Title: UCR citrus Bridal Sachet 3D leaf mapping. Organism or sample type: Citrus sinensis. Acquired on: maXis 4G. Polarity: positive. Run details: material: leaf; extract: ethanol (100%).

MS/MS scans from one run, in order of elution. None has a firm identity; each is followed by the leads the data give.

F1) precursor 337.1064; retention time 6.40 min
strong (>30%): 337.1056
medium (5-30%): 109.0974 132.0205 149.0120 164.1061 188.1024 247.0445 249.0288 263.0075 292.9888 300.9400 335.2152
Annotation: Ion formula probably C18H18NaO5+. Another ion of the same compound would help confirm this.

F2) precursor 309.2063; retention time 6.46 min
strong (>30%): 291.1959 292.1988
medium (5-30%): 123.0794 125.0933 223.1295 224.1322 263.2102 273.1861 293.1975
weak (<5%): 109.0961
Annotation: C18H29O4+; most likely C18H28O4 as [M+H]+. No structure assigned. This scan alone may not settle the call.
Annotated peaks: 291.1959 C18H27O3+ (H2O lost) | 273.1861 C18H25O2+ (2 H2O lost) | 123.0794 C8H11O+

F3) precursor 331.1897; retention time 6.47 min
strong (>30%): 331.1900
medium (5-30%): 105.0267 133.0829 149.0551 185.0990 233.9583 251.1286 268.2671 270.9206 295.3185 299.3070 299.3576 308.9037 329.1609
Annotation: Ion formula probably C18H28NaO4+. Another ion of the same compound would help confirm this.

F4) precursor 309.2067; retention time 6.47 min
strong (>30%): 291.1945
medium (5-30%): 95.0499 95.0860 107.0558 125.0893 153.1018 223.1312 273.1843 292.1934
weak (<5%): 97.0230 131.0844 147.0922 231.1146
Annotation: Ion formula probably C18H29O4+.
Annotated peaks: 291.1945 C18H27O3+ (H2O lost) | 273.1843 C18H25O2+ (2 H2O lost) | 223.1312 C13H19O3+ (C5H10O lost) | 131.0844 C10H11+ | 95.0860 C7H11+ | 95.0499 C6H7O+

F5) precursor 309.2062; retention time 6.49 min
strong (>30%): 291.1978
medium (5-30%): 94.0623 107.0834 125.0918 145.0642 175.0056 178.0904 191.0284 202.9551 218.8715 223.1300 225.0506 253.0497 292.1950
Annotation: Ion formula probably C18H29O4+. This scan alone may not settle the call.

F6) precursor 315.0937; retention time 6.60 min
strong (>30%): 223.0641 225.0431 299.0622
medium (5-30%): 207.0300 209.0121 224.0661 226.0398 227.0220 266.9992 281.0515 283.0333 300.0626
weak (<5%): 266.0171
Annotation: Likely siloxane background ion.

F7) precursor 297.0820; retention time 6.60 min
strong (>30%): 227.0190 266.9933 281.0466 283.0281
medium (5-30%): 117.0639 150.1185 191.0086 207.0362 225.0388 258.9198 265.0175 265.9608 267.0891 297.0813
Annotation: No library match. No formula scored well. Low-mass fragments fit 117.0639 C4H9N2O2+.

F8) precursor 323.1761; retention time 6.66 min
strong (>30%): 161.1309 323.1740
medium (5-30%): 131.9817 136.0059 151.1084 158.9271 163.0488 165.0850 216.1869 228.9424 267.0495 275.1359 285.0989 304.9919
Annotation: C20H23N2O2+; most likely C20H22N2O2 as [M+H]+. No structure assigned. This scan alone may not settle the call.
Annotated peaks: 323.1740 C20H23N2O2+ precursor | 163.0488 C8H7N2O2+ | 161.1309 C12H17+

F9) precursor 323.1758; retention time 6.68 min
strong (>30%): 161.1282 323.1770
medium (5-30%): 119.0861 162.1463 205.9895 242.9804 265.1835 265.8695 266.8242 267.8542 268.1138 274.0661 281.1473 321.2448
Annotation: Ion formula probably C20H23N2O2+. This scan alone may not settle the call.

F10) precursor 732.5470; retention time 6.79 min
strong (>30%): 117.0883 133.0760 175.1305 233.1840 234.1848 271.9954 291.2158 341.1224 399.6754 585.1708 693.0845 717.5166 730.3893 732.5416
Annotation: Ion formula probably C36H78NO13+. Another ion of the same compound would help confirm this. Some main peaks are unassigned, so the spectrum may be mixed.

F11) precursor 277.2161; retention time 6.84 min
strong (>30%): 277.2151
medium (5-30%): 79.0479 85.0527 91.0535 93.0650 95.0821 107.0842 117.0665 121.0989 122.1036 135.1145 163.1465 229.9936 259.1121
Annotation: Ion formula C18H29O2+; adduct and structure open. This scan alone may not settle the call.

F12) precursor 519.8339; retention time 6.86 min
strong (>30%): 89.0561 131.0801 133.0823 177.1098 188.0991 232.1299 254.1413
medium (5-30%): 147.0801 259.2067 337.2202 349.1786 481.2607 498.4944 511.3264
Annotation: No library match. No formula scored well. Low-mass fragments fit 131.0801 C5H11N2O2+.

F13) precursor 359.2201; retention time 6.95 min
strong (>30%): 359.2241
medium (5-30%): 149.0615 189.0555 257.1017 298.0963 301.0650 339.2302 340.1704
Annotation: Ion formula C22H31O4+; adduct and structure open. This scan alone may not settle the call.

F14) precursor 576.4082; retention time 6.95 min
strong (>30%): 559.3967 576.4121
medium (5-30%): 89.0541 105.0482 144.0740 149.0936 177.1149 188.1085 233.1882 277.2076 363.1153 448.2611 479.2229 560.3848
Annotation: Ion formula C30H58NO9+; adduct and structure open. This scan alone may not settle the call.

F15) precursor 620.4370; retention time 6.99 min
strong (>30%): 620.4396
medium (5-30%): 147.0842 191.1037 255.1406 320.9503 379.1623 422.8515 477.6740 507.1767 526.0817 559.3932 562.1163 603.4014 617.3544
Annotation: Ion formula C32H62NO10+; adduct and structure open. This scan alone may not settle the call.
